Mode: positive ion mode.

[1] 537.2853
(537.286 100.0) C33H37N4O3+ (precursor);(535.273 74.5)
(407.222 18.7) C27H27N4+;(435.253 16.6) C29H31N4+
(447.221 16.4);(449.231 16.4) C29H29N4O+ (loss of C4H8O2)
(405.208 15.5) C29H27NO+•;(419.225 15.0)
(509.291 12.9) C32H37N4O2+ (loss of CO);(437.269 11.8)
(406.215 11.8) C29H28NO+;(421.237 11.1) C28H29N4+
(420.227 10.8) C25H30N3O3+;(436.259 9.3)
(507.270 8.9) C32H35N4O2+ (loss of CH2O);(392.198 8.8)
(434.242 8.5) C26H32N3O3+;(405.170 7.8) C26H21N4O+
Call: Tentative composition C33H37N4O3+. Class: Tetrapyrroles and derivatives. Elutes at 7.0 min.

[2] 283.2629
(83.085 100.0) C6H11+;(85.100 95.3) C6H13+
(247.242 83.7) C18H31+ (loss of 2 H2O);(135.115 79.2) C10H15+
(139.112 78.2) C9H15O+;(265.253 74.3)
(149.132 73.0) C11H17+;(121.100 64.1)
(107.083 63.9);(97.100 63.5) C7H13+
(181.158 59.6) C12H21O+;(153.127 56.3) C10H17O+
(177.163 52.2);(95.084 47.1)
(163.145 43.3);(129.091 40.0) C7H13O2+
(191.178 40.0);(81.068 39.0)
Call: The ion is C18H35O2+. This scan alone may not settle the call. Elutes at 7.0 min.

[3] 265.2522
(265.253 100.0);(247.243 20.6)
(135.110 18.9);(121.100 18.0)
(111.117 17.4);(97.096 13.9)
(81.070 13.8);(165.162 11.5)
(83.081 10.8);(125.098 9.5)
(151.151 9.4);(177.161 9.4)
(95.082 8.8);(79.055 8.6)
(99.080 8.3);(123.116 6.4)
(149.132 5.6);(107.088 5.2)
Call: The ion is C18H33O+. Elutes at 7.0 min.

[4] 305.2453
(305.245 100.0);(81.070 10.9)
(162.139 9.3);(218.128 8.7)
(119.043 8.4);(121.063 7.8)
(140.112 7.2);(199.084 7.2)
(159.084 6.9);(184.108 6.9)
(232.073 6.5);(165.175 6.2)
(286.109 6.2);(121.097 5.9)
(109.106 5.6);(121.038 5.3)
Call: Tentative composition C18H34NaO2+. This scan alone may not settle the call. Elutes at 7.0 min.

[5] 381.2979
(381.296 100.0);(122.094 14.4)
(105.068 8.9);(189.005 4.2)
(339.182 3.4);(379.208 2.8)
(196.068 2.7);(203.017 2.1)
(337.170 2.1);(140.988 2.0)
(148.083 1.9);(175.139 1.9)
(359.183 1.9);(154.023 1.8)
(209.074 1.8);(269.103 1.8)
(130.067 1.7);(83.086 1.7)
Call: The ion is C21H42NaO4+. Another ion of the same compound would help confirm this. Elutes at 7.1 min.

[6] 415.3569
(151.075 100.0) C9H11O2+;(191.106 35.1) C12H15O2+
(152.077 17.8);(177.089 11.6)
(111.115 7.9);(165.089 6.1)
(163.111 5.6) C11H15O+;(79.054 5.4) C6H7+
(161.131 5.2) C12H17+;(205.123 5.0)
(413.336 5.0);(319.319 4.6)
(163.073 4.2);(83.083 4.0)
(144.096 4.0);(322.664 4.0)
(175.076 3.8);(192.104 3.8)
Call: Tentative composition C28H47O2+. This scan alone may not settle the call. Elutes at 7.2 min.
Chance of each structure for C28H46O2 [M+H]+: 0.10 dehydro-gamma-tocopherol, Cc1c(O)cc2c(c1C)OC(C)(CCCC(C)CCCC(C)CCCC(C)C)C=C2; 0.06 CC(=CCCC1(C)CCc2cc(O)c(C)c(C)c2O1)CCCC(C)CCCC(C)C; 0.06 CC(C)=CCCC(C)CCCC(C)CCCC1(C)CCc2cc(O)c(C)c(C)c2O1; 0.04 CC(=CCCC(C)CCCC1(C)CCc2c(C)c(O)cc(C)c2O1)CCCC(C)C; 0.04 CC(=CCCC(C)CCCC1(C)CCc2cc(O)c(C)c(C)c2O1)CCCC(C)C; 0.70 other

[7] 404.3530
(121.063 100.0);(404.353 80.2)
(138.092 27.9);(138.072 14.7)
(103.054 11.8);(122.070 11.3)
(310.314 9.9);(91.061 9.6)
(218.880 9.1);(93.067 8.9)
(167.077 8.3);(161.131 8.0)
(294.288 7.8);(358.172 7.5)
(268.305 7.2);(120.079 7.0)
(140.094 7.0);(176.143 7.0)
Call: Tentative composition C26H46NO2+. Much of the strong signal is not assigned to this ion. Elutes at 7.2 min.

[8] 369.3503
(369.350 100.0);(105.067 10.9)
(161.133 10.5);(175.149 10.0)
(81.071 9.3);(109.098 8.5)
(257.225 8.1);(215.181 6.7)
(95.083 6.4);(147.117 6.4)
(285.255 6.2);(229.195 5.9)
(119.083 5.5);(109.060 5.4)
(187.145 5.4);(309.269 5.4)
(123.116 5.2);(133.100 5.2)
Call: Tentative composition C27H45+. Elutes at 7.4 min.

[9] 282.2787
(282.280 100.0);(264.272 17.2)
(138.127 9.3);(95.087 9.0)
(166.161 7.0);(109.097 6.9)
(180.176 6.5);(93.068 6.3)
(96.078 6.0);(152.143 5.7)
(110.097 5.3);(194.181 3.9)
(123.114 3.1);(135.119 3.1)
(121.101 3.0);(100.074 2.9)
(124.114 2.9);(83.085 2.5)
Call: By mass alone: 152.143 C10H18N+, 138.127 C9H16N+, 110.097 C7H12N+, 83.085 C6H11+. Elutes at 7.4 min.

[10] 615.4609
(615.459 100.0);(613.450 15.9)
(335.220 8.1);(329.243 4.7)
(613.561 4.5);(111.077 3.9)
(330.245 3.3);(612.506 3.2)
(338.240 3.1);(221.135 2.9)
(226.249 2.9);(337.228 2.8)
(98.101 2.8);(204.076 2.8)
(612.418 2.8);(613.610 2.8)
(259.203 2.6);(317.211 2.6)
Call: Tentative composition C38H63O6+. This scan alone may not settle the call. Elutes at 7.6 min.

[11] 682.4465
(527.387 100.0) C37H51O2+;(423.363 70.6)
(405.351 61.8) C30H45+;(189.164 58.4)
(528.392 43.5);(203.178 40.7) C15H23+
(138.054 37.6) C7H8NO2+;(109.100 34.0) C8H13+
(95.084 28.4) C7H11+;(424.363 24.5)
(406.355 22.0);(201.164 18.9)
(329.281 17.1) C23H37O+;(187.145 17.1)
(121.099 16.1);(215.179 15.6) C16H23+
(120.042 14.4);(107.086 11.8) C8H11+
Call: [M+H]+ of C44H59NO5; a weak lead is 7-Epizucchini factor A, CC1(COC(=O)c2ccccc2)CCC2(C)CCC3(C)C4=C(CCC3(C)C2C1)C1(C)CCC(OC(=O)c2ccc(N)cc2)C(C)(C)C1CC4O or something close to it. Elutes at 7.6 min.
Chance of each structure for C44H59NO5 [M+H]+: 0.42 7-Epizucchini factor A, CC1(COC(=O)c2ccccc2)CCC2(C)CCC3(C)C4=C(CCC3(C)C2C1)C1(C)CCC(OC(=O)c2ccc(N)cc2)C(C)(C)C1CC4O; 0.58 other

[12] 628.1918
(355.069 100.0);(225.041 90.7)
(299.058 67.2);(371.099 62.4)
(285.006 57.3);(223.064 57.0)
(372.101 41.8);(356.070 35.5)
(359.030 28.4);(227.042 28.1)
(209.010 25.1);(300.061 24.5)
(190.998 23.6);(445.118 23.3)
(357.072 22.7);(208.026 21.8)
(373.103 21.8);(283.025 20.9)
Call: Reads as siloxane background ion. Elutes at 7.6 min.

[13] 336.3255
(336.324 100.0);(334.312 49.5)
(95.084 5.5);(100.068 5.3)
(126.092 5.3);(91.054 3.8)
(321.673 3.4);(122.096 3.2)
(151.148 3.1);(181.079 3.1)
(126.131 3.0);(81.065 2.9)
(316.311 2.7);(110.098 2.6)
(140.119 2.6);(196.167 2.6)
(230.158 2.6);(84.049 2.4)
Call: The ion is C22H42NO+. This scan alone may not settle the call. Elutes at 7.6 min.

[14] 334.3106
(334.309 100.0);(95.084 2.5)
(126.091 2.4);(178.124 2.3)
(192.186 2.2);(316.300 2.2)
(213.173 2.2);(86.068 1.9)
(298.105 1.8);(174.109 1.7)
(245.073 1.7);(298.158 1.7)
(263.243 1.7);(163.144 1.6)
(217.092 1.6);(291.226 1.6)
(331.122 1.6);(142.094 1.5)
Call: The ion is C22H40NO+. Elutes at 7.6 min.

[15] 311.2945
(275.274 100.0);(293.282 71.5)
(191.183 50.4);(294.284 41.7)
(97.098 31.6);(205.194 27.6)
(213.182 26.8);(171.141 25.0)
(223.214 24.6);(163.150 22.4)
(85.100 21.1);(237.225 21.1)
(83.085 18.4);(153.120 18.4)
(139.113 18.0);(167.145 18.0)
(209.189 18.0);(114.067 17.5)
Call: Tentative composition C20H39O2+. Much of the strong signal is not assigned to this ion. Elutes at 7.7 min.

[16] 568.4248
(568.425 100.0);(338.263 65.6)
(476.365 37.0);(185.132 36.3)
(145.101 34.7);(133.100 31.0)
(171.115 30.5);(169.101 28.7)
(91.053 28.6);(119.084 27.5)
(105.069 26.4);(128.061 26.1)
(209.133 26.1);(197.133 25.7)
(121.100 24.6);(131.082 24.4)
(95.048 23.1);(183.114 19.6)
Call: By mass alone: 169.101 C13H13+, 145.101 C11H13+, 133.100 C10H13+, 121.100 C9H13+, 105.069 C8H9+, 91.053 C7H7+. Commonly read as 91.053 (benzyl or tropylium), though other structures fit. Elutes at 7.8 min.

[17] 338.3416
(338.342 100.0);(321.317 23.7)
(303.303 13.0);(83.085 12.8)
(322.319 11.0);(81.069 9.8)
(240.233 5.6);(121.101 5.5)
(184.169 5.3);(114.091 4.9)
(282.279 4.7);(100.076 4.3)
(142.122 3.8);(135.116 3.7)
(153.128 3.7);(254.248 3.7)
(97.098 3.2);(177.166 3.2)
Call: Losses from the precursor: H2O + NH3 to 303.303, C4H8 to 282.279. By mass alone: 135.116 C10H15+, 121.101 C9H13+, 114.091 C6H12NO+, 100.076 C5H10NO+, 83.085 C6H11+, 81.069 C6H9+. Elutes at 7.8 min.

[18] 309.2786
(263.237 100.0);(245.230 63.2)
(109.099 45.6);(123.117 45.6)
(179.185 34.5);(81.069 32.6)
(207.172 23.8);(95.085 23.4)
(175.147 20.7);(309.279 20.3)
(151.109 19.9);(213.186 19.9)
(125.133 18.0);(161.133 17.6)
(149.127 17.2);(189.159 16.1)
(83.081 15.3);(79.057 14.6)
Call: Likely the lipid FA 18:2 ethyl ester (C20H36O2, [M+H]+). Much of the strong signal is not assigned to this ion. Elutes at 7.9 min.

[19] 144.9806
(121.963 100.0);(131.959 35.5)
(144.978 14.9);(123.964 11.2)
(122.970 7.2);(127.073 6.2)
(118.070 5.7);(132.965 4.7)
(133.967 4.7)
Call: Reads as inorganic or metal-containing ion. Elutes at 7.9 min.

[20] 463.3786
(139.075 100.0) C8H11O2+;(463.373 27.2) C29H51O4+ (precursor)
(137.096 16.3) C9H13O+;(151.070 15.3)
(417.370 14.6) C28H49O2+ (loss of CH2O2);(127.075 14.3) C7H11O2+
(446.368 12.9);(445.311 11.9)
(124.118 11.6);(399.365 11.6)
(445.361 11.6);(113.128 10.9)
(347.303 10.5);(138.089 10.2)
(103.062 9.5);(215.181 9.5)
(201.170 9.2);(364.372 9.2)
Call: Tentative composition C29H51O4+. Elutes at 8.0 min.

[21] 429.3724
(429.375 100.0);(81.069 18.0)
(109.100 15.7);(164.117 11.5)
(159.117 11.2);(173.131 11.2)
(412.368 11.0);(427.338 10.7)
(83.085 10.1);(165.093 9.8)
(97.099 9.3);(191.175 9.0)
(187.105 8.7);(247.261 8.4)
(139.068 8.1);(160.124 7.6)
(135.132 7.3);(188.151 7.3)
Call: By mass alone: 173.131 C13H17+, 164.117 C9H14N3+, 159.117 C12H15+, 83.085 C6H11+, 81.069 C6H9+. Elutes at 8.0 min.

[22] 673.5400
(355.263 100.0) C24H35O2+;(309.257 27.3) C23H33+
(356.263 26.1);(373.272 22.5) C24H37O3+
(337.254 15.4);(145.100 10.2) C11H13+
(670.540 10.2);(357.278 9.8) C24H37O2+
(374.270 9.4);(283.261 8.1) C18H35O2+
(161.132 7.8) C12H17+;(245.154 7.5)
(215.177 7.0);(121.098 6.8)
(670.613 6.4);(107.083 6.3)
(637.521 6.1);(213.162 5.8) C16H21+
Call: [M+H]+ of C42H72O6; a weak lead is CCCCCCCCC=CCCCCCCCC(=O)OC1CCC2(C)C(C1)CC(O)C1C2CC(O)C2(C)C(C(C)CCC(=O)O)CCC12 or something close to it. Class: Steroids and steroid derivatives. This scan alone may not settle the call. Elutes at 8.2 min.

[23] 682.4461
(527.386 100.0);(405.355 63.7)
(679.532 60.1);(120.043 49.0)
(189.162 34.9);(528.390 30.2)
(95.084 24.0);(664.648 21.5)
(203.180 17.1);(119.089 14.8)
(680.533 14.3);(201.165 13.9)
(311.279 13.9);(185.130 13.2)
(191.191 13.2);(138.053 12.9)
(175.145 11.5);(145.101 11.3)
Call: Unknown. Elutes at 8.3 min.

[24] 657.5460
(357.278 100.0) C24H37O2+;(283.262 29.7) C18H35O2+
(358.281 26.3);(265.253 12.9) C18H33O+
(339.270 6.3);(215.177 5.5)
(121.103 5.3);(355.259 5.0)
(201.165 4.8);(147.118 4.7)
(284.263 4.4);(261.181 4.2)
(309.256 4.1) C23H33+;(356.270 3.8)
(249.183 3.6);(189.165 3.6)
(247.240 3.5);(133.099 3.3)
Call: Ion C42H73O5+, likely [M+H]+ of C42H72O5; structure open. This scan alone may not settle the call. Elutes at 8.3 min.
Chance of each structure for C42H72O5 [M+H]+: 0.10 CCCCCCCCC=CCCCCCCCC(=O)OC1CCC2(C)C(C1)CC(O)C1C2CCC2(C)C(C(C)CCC(=O)O)CCC12 (in silico); 0.03 CCCCCCCCC=CCCCCCCCC(=O)OC1CC2CC(O)CCC2(C)C2CCC3(C)C(C(C)CCC(=O)O)CCC3C12; 0.03 CCCCCCCCC=CCCCCCCCC(=O)OC1CCC2(C)C(CCC3C2CC(O)C2(C)C(C(C)CCC(=O)O)CCC32)C1; 0.84 other

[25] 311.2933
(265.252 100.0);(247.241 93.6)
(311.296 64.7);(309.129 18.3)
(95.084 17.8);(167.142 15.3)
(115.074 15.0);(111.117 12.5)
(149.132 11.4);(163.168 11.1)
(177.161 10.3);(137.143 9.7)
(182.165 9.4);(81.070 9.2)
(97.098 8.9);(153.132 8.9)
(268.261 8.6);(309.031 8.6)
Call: Candidate ion formulas, none certain: C20H39O2+ (score 0.72, explains 56%). If right, neutral C20H38O2, [M+H]+. If C20H39O2+: assigned ions: 265.252 C18H33O+, 247.241 C18H31+, 167.142 C11H19O+, 149.132 C11H17+, 115.074 C6H11O2+, 111.117 C8H15+, 95.084 C7H11+, 81.070 C6H9+. Elutes at 8.4 min.

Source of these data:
Source: Homo sapiens
Acquired on: maXis
Sample: material: feces; clinical group: healthy; extract: methanol-water (1:1); method: reverse phase C18, ESI positive, maXis II
Study: twin study
Accession: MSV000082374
